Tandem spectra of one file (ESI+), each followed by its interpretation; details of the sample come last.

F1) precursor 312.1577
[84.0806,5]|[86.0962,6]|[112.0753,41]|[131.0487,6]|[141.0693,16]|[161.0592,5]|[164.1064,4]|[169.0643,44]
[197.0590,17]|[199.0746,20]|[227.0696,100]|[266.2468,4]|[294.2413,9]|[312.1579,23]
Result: Likely Piperettine, O=C(C=CC=CC=Cc1ccc2c(c1)OCO2)N1CCCCC1 (C19H21NO3, [M+H]+). RT = 281 s.
Structure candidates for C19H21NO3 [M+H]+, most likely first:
  Piperettine, O=C(C=CC=CC=Cc1ccc2c(c1)OCO2)N1CCCCC1: 0.71
  other: 0.29
Assigned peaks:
  84.0806: C5H10N+ tetrahydropyridinium (piperidine type)
  86.0962: C5H12N+ from *N1CCCCC1
  112.0753: C6H10NO+ from *C(=O)N1CCCCC1
  131.0487: C9H7O+ loss of C10H15NO2
  141.0693: C11H9+ loss of C8H13NO3
  161.0592: C10H9O2+ loss of C9H13NO
  164.1064: C10H14NO+ from *C=CC=CC(=O)N1CCCCC1
  169.0643: C12H9O+ loss of C7H13NO2
  197.0590: C13H9O2+ loss of C6H13NO
  199.0746: C13H11O2+ from *C=CC=CC=Cc1ccc2c(c1)OCO2
  227.0696: C14H11O3+ from *C(=O)C=CC=CC=Cc1ccc2c(c1)OCO2
  312.1579: precursor

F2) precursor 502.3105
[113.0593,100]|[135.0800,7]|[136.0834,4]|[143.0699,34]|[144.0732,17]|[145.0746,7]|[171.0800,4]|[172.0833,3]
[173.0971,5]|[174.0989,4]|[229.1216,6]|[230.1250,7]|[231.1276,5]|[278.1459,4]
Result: Ion formula probably C24H44N3O8+. A better scan would help confirm this. RT = 290 s.
Assigned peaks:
  113.0593: C6H9O2+
  135.0800: C9H11O+
  143.0699: C7H11O3+
  171.0800: C12H11O+
  229.1216: C15H17O2+

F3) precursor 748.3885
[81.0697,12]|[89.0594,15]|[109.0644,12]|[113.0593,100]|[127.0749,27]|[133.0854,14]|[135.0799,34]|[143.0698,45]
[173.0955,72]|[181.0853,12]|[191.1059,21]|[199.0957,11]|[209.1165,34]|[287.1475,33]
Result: Tentative formulas, best first: C39H58NO13+ (score 0.51, explains 100%). If C39H58NO13+: assigned ions: 287.1475 C14H23O6+, 209.1165 C12H17O3+, 199.0957 C10H15O4+, 191.1059 C12H15O2+, 181.0853 C10H13O3+, 173.0955 C12H13O+, 143.0698 C7H11O3+, 135.0799 C9H11O+, 133.0854 C6H13O3+, 127.0749 C7H11O2+, 113.0593 C6H9O2+, 109.0644 C7H9O+, 89.0594 C4H9O2+, 81.0697 C6H9+. RT = 290 s

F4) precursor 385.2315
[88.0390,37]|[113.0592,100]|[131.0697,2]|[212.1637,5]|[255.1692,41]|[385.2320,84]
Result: [M+H]+ of C19H32N2O6; a weak lead is C=C(C)C(=O)OCCOC(=O)NC1CC(C)(C)CC(C)(CNC(=O)OC)C1 or something close to it. Likely class: Carboxylic acids and derivatives. RT = 289 s.
Structure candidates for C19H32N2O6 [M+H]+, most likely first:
  C=C(C)C(=O)OCCOC(=O)NC1CC(C)(C)CC(C)(CNC(=O)OC)C1: 0.41
  C=C(C)C(=O)OCCOC(=O)NCC1(C)CC(NC(=O)OC)CC(C)(C)C1 (in silico): 0.08
  other: 0.51
Assigned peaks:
  88.0390: C3H6NO2+
  113.0592: C6H9O2+
  212.1637: C12H22NO2+ loss of C7H11NO4
  255.1692: C13H23N2O3+ loss of C6H10O3
  385.2320: precursor

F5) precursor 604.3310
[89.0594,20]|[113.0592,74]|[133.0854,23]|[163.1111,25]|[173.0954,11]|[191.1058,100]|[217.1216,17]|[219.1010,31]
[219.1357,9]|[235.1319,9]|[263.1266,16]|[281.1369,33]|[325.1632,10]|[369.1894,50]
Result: Ion formula probably C29H50NO12+. RT = 292 s.
Assigned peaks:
  89.0594: C4H9O2+
  113.0592: C6H9O2+
  133.0854: C6H13O3+
  163.1111: C11H15O+
  173.0954: C12H13O+
  191.1058: C12H15O2+
  217.1216: C14H17O2+
  219.1010: C13H15O3+
  235.1319: C14H19O3+
  263.1266: C15H19O4+
  281.1369: C15H21O5+
  325.1632: C17H25O6+
  369.1894: C19H29O7+

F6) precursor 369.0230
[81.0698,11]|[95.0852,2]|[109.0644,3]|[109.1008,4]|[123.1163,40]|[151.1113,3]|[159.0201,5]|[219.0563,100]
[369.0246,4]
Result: Reads as inorganic or metal-containing ion. A better scan would help confirm this. RT = 281 s

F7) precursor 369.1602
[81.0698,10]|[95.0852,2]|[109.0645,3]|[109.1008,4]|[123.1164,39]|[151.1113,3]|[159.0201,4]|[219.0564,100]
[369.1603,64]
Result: Tentative formulas, best first: C23H26ClO2+ (score 0.76, explains 100%). If C23H26ClO2+: assigned ions: 219.0564 C13H12ClO+, 159.0201 C7H8ClO2+, 123.1164 C9H15+, 81.0698 C6H9+. RT = 282 s

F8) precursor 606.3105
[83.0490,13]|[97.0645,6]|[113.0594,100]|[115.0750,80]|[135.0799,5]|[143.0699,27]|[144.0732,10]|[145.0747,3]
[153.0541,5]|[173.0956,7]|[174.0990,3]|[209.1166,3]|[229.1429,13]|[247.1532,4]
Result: By mass alone: 153.0541 C8H9O3+, 143.0699 C7H11O3+, 115.0750 C6H11O2+, 113.0594 C6H9O2+, 97.0645 C6H9O+, 83.0490 C5H7O+. RT = 284 s

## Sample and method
Species: Homo sapiens
Instrument: Q Exactive
Material: tooth powder
Extract: methanol-water (1:1)
Method: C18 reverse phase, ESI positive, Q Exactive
Clinical group: no disease reported
Dataset: phase2 1000 teeth
MassIVE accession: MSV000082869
